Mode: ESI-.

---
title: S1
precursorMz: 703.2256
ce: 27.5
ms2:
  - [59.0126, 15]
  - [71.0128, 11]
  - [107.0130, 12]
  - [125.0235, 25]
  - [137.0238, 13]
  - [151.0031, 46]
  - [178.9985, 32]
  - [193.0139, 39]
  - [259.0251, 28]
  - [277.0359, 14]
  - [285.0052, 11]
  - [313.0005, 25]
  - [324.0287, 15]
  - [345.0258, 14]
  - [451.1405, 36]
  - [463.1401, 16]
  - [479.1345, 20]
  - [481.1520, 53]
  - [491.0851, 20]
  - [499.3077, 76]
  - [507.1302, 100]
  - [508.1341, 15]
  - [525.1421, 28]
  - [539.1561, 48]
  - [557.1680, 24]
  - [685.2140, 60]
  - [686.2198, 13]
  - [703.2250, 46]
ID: Losses from the precursor: C6H10O4 to 557.1680. Candidate ion formulas, none certain: C36H39N4O7S2- 0.11.

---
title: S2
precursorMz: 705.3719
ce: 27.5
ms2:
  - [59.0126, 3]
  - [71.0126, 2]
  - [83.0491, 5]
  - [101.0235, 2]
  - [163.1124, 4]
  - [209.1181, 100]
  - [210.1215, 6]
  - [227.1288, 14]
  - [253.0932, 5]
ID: Ion formula probably C34H57O15-. Estimated probability 0.51.
Assigned peaks: 253.0932 = C9H17O8-; 227.1288 = C12H19O4-; 209.1181 = C12H17O3-

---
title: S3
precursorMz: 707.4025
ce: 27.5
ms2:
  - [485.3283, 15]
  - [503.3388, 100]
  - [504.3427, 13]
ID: Tentatively CC(=O)OCC1OC(OC(=O)C23CCC(C)C(C)(O)C2C2=CCC4C5(C)CC(O)C(O)C(C)(CO)C5CCC4(C)C2(C)CC3)C(O)C(O)C1O or a related isomer (C38H60O12, [M-H]-). Estimated probability 0.50.
Assigned peaks: 503.3388 = C30H47O6-; 485.3283 = C30H45O5-
Possible structures for C38H60O12 [M-H]- (probability): 10% CC(=O)OCC1OC(OC(=O)C23CCC(C)C(C)(O)C2C2=CCC4C5(C)CC(O)C(O)C(C)(CO)C5CCC4(C)C2(C)CC3)C(O)C(O)C1O; 90% something else
